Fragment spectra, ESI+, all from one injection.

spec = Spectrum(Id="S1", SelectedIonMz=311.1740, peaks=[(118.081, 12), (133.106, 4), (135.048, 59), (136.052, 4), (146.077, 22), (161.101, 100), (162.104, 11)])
Ion formula probably C14H23N4O4+. The call may need more than this one scan. Much of the strong signal is not assigned to this ion. Retention 9.3 min.

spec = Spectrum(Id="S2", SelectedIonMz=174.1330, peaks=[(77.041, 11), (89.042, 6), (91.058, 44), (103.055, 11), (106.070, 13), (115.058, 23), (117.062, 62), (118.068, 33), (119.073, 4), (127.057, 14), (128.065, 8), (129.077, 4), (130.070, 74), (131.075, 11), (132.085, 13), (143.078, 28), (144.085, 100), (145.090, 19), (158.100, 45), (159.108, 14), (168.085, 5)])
Precursor loses C3H6 to 132.085, C5H8 to 106.070. Candidate ion formulas, none certain: C9H20NS+ (score 0.45, explains 54%). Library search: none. Retention 9.1 min.

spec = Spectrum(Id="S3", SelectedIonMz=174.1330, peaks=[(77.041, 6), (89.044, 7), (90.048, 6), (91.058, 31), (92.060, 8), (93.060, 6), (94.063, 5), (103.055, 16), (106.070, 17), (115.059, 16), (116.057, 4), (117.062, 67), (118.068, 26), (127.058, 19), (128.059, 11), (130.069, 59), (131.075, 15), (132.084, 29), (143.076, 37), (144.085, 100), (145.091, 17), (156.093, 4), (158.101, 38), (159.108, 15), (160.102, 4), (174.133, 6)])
Precursor loses C3H9N to 115.059, C5H8 to 106.070. Candidate ion formulas, none certain: C9H20NS+ (score 0.37, explains 43%). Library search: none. Retention 9.3 min.

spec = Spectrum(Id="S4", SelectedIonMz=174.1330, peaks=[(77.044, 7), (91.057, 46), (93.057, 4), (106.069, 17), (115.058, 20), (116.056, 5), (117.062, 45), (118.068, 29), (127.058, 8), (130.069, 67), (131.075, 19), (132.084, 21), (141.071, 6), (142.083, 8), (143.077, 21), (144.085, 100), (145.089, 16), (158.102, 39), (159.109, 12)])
Precursor loses C5H8 to 106.069. No confident formula. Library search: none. Retention 9.2 min.

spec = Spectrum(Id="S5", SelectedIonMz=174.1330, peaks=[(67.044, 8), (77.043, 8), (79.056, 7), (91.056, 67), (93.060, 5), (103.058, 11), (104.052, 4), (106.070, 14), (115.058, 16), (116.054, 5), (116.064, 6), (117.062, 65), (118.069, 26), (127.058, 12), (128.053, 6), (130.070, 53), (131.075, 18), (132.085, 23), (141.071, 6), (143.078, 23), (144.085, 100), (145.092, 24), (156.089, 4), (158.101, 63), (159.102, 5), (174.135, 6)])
Precursor loses C3H6 to 132.085, C5H8 to 106.070. No confident formula. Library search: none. Retention 9.1 min.

spec = Spectrum(Id="S6", SelectedIonMz=174.1330, peaks=[(77.043, 7, "C3H9S+ loss of C6H11N"), (79.058, 4), (89.041, 6), (91.057, 34), (92.060, 11), (103.059, 6, "C5H11S+ loss of C4H9N"), (104.059, 6), (105.074, 8, "C5H13S+ loss of C4H7N"), (106.069, 12, "C4H12NS+ loss of C5H8"), (115.059, 23), (116.063, 12), (117.061, 40), (118.069, 24, "C5H12NS+ loss of C4H8"), (121.048, 7), (127.060, 11), (128.055, 6), (130.069, 64, "C6H12NS+ loss of C3H8"), (131.077, 21), (132.086, 9), (142.084, 6), (143.075, 16), (144.086, 100, "C7H14NS+ loss of C2H6"), (145.089, 14), (158.101, 46, "C8H16NS+ loss of CH4"), (159.109, 10)])
Ion formula probably C9H20NS+. The call may need more than this one scan. Retention 9.3 min.

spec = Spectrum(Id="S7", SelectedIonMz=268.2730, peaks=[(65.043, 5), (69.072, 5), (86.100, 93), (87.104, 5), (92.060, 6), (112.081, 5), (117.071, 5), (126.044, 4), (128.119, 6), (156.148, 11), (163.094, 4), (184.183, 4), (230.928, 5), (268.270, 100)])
No confident formula. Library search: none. Retention 9.2 min.

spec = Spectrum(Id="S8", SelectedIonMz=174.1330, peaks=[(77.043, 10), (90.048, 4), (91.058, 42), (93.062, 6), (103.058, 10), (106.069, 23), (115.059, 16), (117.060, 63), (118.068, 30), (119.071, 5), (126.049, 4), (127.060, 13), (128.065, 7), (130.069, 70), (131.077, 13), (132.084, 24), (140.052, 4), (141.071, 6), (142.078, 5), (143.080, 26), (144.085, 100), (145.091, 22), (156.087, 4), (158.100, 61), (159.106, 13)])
Precursor loses C3H6 to 132.084, C3H9N to 115.059, C5H8 to 106.069. No confident formula. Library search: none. Retention 9.2 min.

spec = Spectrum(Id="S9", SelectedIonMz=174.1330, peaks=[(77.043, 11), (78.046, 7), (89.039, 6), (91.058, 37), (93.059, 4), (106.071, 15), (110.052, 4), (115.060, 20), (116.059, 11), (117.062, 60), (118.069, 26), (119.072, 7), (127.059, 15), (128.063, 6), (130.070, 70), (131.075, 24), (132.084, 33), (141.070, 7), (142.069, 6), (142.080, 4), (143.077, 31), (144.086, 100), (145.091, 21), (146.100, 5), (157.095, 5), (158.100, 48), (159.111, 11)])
Precursor loses C4H8 to 118.069, C3H9N to 115.060, C5H8 to 106.071. No confident formula. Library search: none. Retention 9.2 min.

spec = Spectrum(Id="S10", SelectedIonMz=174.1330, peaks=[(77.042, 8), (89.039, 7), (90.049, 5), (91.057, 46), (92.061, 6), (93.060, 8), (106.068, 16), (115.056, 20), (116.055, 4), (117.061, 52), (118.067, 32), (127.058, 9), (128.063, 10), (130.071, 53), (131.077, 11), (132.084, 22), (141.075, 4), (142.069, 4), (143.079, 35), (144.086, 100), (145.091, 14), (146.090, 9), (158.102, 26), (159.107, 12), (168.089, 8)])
No confident formula. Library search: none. Retention 9.1 min.

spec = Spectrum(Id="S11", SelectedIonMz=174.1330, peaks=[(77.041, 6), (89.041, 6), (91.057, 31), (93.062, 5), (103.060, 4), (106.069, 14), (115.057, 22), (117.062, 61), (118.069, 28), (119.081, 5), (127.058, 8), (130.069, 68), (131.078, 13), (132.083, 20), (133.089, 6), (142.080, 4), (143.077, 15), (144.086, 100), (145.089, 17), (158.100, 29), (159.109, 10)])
Precursor loses C4H8 to 118.069, C5H8 to 106.069. Candidate ion formulas, none certain: C9H20NS+ (score 0.45, explains 49%). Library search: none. Retention 9.2 min.

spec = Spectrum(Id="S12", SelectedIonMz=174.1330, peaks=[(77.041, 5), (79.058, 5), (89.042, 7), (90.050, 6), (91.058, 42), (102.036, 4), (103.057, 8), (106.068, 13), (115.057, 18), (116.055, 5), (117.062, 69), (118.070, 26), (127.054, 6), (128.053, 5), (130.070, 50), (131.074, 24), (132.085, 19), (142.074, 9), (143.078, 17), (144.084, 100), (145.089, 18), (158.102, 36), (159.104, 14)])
Precursor loses C3H6 to 132.085, C4H8 to 118.070. No confident formula. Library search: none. Retention 9.1 min.

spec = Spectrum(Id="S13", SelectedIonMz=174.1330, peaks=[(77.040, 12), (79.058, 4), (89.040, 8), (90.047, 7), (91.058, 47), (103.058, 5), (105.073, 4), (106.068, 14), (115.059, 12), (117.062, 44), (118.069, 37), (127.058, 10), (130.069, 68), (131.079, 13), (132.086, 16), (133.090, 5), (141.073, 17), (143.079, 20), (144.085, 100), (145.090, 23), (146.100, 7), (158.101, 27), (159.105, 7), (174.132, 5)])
Precursor loses C3H6 to 132.086, C4H8 to 118.069, C3H9N to 115.059. Candidate ion formulas, none certain: C9H20NS+ (score 0.42, explains 60%). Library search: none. Retention 9.2 min.

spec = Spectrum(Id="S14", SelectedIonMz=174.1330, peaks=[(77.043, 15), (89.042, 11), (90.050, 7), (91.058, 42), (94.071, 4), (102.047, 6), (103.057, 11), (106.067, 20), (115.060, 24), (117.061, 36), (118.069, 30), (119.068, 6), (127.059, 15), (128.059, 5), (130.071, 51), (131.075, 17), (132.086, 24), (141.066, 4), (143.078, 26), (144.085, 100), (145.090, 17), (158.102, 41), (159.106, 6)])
Precursor loses C3H6 to 132.086, C4H8 to 118.069, C3H9N to 115.060. No confident formula. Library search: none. Retention 9.3 min.

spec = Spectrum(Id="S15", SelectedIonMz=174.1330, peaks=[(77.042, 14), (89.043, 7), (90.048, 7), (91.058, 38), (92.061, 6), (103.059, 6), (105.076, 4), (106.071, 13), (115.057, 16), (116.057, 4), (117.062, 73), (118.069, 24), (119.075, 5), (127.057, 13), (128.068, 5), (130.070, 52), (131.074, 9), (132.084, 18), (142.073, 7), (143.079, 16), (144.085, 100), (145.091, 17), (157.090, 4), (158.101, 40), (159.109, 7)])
Precursor loses C4H8 to 118.069, C5H8 to 106.071. Candidate ion formulas, none certain: C9H20NS+ (score 0.45, explains 64%). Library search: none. Retention 9.2 min.

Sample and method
Sample origin: Rhizoctonia solani
Instrument: Xevo G2 Q-Tof
Preparation in this study: Extracts from agar cultures analysed by LC-MS on a Xevo G2 Q-Tof, centroid data; three injections per sample.
Study design: Bacillus velezensis was grown alone and in co-culture with the pathogens Burkholderia glumae, Gaeumannomyces graminis and Rhizoctonia solani on LB or PDA. Extracts from monocultures, co-culture zones and interaction zones were compared with medium blanks to study metabolites produced during antagonism.
Study: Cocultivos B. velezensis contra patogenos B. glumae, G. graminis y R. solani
Tags: coculture
